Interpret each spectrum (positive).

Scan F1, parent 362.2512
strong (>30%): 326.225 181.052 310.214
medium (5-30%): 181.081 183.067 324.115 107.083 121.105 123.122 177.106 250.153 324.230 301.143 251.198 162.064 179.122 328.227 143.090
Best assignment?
Ion formula probably C18H36NO6+. This scan alone may not settle the call. Some main peaks are unassigned, so the spectrum may be mixed. Observed at 3.3 min.

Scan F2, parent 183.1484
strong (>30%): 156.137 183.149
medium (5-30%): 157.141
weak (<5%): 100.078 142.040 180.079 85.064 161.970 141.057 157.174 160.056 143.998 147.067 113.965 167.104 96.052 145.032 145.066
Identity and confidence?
The ion is C10H19N2O+. This scan alone may not settle the call. Some main peaks are unassigned, so the spectrum may be mixed. Observed at 3.3 min.

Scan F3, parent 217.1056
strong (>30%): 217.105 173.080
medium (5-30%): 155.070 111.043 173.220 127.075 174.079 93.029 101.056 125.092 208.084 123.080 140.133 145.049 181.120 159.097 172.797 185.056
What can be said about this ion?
Ion formula probably C9H14N4NaO+. This scan alone may not settle the call. Observed at 3.3 min.

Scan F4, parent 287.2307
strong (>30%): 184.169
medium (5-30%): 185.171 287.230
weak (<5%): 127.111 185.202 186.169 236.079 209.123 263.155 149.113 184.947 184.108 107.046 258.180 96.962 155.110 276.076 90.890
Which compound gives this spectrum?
Ion formula probably C15H31N2O3+. This scan alone may not settle the call. Observed at 3.4 min.
Peak formulas, by exact mass: 287.230 = C15H31N2O3+ precursor; 184.169 = C11H22NO+; 127.111 = C8H15O+

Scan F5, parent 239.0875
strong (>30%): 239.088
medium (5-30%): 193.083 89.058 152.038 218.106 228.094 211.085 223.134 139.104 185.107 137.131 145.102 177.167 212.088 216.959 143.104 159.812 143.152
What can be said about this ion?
Neutral losses: CH2O2 to 193.083. Observed at 3.4 min.

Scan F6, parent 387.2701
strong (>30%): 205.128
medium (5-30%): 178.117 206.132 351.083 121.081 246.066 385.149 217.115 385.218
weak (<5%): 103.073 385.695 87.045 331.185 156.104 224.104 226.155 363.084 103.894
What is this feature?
Ion formula probably C20H36N4NaO2+. This scan alone may not settle the call. Some main peaks are unassigned, so the spectrum may be mixed. Observed at 3.4 min.

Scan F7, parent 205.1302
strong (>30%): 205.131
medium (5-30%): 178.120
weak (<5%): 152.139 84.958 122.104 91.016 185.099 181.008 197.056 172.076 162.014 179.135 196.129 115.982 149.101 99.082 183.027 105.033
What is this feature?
The ion is C10H18N2NaO+. Another ion of the same compound would help confirm this. Observed at 3.4 min.

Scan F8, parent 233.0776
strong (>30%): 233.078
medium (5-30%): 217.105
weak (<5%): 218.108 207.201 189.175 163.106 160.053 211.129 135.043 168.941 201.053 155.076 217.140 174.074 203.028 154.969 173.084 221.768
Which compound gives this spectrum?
Ion formula probably C11H14NaO4+. Another ion of the same compound would help confirm this. Observed at 3.4 min.

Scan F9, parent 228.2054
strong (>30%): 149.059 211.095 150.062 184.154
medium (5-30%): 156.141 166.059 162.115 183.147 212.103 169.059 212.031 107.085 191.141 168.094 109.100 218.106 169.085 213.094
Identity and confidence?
Neutral losses: C2H7N to 183.147. Observed at 3.4 min.

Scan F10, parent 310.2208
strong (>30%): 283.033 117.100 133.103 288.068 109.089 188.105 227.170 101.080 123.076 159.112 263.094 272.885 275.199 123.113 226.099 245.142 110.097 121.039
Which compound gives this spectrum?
Ion formula probably C14H32NO6+. This scan alone may not settle the call. Some main peaks are unassigned, so the spectrum may be mixed. Observed at 3.5 min.

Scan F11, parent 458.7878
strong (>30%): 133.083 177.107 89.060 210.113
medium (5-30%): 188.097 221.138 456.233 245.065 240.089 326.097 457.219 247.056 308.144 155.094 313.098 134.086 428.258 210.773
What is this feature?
By mass alone: 89.060 C4H9O2+. Observed at 3.5 min.

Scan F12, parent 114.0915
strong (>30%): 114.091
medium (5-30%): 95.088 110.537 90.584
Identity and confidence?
The ion is C6H12NO+. This scan alone may not settle the call. Observed at 3.5 min.

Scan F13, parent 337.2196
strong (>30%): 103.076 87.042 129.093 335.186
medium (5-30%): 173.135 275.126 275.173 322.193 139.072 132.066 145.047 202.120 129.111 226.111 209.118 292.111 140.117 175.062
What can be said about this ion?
Ion formula probably C16H33O7+. This scan alone may not settle the call. Some main peaks are unassigned, so the spectrum may be mixed. Observed at 3.5 min.

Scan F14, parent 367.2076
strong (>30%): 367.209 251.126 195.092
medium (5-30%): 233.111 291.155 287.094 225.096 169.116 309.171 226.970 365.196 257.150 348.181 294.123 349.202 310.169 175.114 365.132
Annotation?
Ion formula probably C18H32NaO6+. This spectrum alone may not be enough to confirm it. Some main peaks are unassigned, so the spectrum may be mixed. Observed at 3.5 min.

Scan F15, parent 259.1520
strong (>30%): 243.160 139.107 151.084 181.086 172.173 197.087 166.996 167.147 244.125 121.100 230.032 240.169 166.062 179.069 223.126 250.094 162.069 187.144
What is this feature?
No annotation. Observed at 3.5 min.

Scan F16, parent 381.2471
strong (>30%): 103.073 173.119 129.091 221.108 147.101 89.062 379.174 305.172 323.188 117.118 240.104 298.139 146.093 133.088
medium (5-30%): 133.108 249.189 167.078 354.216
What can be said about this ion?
Ion formula probably C18H37O8+. Some main peaks are unassigned, so the spectrum may be mixed. Observed at 3.6 min.

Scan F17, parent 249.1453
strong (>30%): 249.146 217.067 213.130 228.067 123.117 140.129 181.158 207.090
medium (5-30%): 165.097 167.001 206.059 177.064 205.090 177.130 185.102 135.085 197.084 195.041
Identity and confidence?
Ion formula probably C13H22NaO3+. This scan alone may not settle the call. Some main peaks are unassigned, so the spectrum may be mixed. Observed at 3.6 min.

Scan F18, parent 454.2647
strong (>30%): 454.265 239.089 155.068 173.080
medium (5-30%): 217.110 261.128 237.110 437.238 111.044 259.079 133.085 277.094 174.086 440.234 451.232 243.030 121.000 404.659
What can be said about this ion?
Neutral losses: NH3 to 437.238. By mass alone: 111.044 C6H7O2+. Observed at 3.6 min.

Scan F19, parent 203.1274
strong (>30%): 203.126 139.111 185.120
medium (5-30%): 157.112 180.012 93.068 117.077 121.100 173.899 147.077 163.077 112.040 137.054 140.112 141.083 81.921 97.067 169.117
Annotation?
Ion formula probably C10H19O4+. Some main peaks are unassigned, so the spectrum may be mixed. Observed at 3.7 min.

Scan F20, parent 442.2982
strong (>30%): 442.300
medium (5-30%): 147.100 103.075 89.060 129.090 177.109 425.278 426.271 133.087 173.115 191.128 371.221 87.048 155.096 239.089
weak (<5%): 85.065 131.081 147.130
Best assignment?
Ion formula probably C20H44NO9+. This spectrum alone may not be enough to confirm it. Observed at 3.7 min.

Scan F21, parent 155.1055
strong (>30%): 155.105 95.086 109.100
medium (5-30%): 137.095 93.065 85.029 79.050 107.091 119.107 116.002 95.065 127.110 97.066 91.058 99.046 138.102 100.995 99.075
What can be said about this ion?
The ion is C9H15O2+. Observed at 3.7 min.

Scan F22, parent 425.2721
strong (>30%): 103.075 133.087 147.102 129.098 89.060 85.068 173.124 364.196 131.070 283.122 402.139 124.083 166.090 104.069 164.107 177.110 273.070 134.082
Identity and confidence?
Ion formula probably C20H41O9+. Some main peaks are unassigned, so the spectrum may be mixed. Observed at 3.7 min.

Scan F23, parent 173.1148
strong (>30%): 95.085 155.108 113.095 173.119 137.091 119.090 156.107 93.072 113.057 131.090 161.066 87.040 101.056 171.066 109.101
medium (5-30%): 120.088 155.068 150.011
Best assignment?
Neutral losses: C2H4O2 to 113.095. Observed at 3.7 min.

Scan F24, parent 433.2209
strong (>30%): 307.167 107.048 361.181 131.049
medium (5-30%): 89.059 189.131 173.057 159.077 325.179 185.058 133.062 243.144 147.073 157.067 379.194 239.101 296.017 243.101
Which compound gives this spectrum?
The ion is C24H33O7+. This scan alone may not settle the call. Observed at 3.8 min.

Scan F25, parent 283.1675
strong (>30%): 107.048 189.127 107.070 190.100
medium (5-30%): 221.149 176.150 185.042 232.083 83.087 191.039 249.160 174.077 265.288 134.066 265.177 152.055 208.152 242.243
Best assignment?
By mass alone: 107.070 C4H11O3+. Observed at 3.8 min.

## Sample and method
Organism: Homo sapiens
Acquired on: maXis
Sample metadata: material: skin swab, ring finger; clinical group: healthy; extract: ethanol-water (1:1); method: C18 reverse phase, ESI positive, maXis Impact HD
Title: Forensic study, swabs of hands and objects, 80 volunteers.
Tags: Forensic, Objects, Human habitat, Hands, Skin, Swab
Accession: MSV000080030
